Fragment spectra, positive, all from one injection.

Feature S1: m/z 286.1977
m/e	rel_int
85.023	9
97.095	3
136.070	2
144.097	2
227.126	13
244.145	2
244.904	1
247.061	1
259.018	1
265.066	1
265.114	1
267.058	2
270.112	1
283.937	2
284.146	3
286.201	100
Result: Ion formula C15H28NO4+; adduct and structure open. A better scan would help confirm this. RT = 2.9 min

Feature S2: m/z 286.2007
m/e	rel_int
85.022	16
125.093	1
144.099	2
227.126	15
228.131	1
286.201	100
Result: Ion formula C15H28NO4+; adduct and structure open. RT = 2.9 min

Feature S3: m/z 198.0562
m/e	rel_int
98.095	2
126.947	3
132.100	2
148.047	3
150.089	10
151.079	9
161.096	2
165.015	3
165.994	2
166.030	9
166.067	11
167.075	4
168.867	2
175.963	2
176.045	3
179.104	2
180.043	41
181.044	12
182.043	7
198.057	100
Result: Ion formula C9H12NO2S+; adduct and structure open. A better scan would help confirm this. RT = 2.8 min

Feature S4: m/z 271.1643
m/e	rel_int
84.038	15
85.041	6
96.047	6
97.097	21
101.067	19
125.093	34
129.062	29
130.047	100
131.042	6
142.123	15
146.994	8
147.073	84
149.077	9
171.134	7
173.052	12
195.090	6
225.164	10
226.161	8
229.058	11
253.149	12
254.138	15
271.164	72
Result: Ion formula C13H23N2O4+; adduct and structure open. A better scan would help confirm this. Some main peaks are unassigned, so the spectrum may be mixed. RT = 2.8 min

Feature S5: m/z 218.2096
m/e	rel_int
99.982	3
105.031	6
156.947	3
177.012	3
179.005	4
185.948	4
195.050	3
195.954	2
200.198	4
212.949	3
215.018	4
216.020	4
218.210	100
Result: Ion formula probably C12H28NO2+. A better scan would help confirm this. RT = 2.9 min

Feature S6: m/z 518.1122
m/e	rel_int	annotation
176.028	1
203.034	5
204.033	2
262.094	1
297.063	3
324.070	48	C18H12ClFN3+
325.074	10
326.066	12
342.081	20	C18H14ClFN3O+
343.083	6
344.074	5
398.354	1
518.114	100	C24H22ClFN3O7+ (precursor)
Result: [M+H]+ of C24H21ClFN3O7; a weak lead is 1-hydroxymidazolam beta-glucuronide, O=C(O)C1OC(OCc2ncc3n2-c2ccc(Cl)cc2C(c2ccccc2F)=NC3)C(O)C(O)C1O or something close to it. Class: Benzodiazepines. Estimated probability 0.66. RT = 2.8 min.
Ranked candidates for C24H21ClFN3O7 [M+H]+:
1-hydroxymidazolam beta-glucuronide, O=C(O)C1OC(OCc2ncc3n2-c2ccc(Cl)cc2C(c2ccccc2F)=NC3)C(O)C(O)C1O (0.66)
4-hydroxymidazolam beta-glucuronide, Cc1ncc2n1-c1ccc(Cl)cc1C(c1ccccc1F)=NC2OC1OC(C(=O)O)C(O)C(O)C1O (0.05)
not listed (0.29)

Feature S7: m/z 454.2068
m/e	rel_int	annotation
83.015	3
86.105	3
124.932	4
141.014	9
185.078	3
206.965	3
276.163	7
278.103	5	C14H16NO5+
278.173	100	C16H24NO3+
279.179	22
334.207	3
349.106	3
360.993	3
361.991	3
379.047	3
402.005	3
416.296	5
435.062	3
438.218	3
446.994	3
452.097	3
454.206	56	C22H32NO9+ (precursor)
Result: C22H32NO9+; most likely C22H31NO9 as [M+H]+. No structure assigned. A better scan would help confirm this. Estimated probability 0.89. RT = 2.9 min.
Ranked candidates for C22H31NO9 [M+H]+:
O=C(O)C1OC(Oc2cc(CCCCC(=O)N3CCCCC3)ccc2O)C(O)C(O)C1O (in silico) (0.07)
O=C(O)C1OC(Oc2ccc(CCCCC(=O)N3CCCCC3)cc2O)C(O)C(O)C1O (in silico) (0.07)
not listed (0.86)

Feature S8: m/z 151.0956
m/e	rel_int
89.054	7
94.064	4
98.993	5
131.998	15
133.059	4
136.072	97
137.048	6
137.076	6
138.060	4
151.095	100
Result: Ion formula probably C6H15O4+. A better scan would help confirm this. Estimated probability 0.71. RT = 2.8 min.
Ranked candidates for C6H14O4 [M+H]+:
Triethylene glycol, OCCOCCOCCO (0.09)
4-(hydroxymethyl)pentane-1,2,5-triol, OCC(O)CC(CO)CO (0.03)
not listed (0.88)

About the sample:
Organism: Homo sapiens
MS platform: maXis
Study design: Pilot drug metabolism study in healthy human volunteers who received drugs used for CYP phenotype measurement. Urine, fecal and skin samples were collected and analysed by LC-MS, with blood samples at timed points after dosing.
Material: urine
Clinical group: healthy
Project: DrugMetabolism
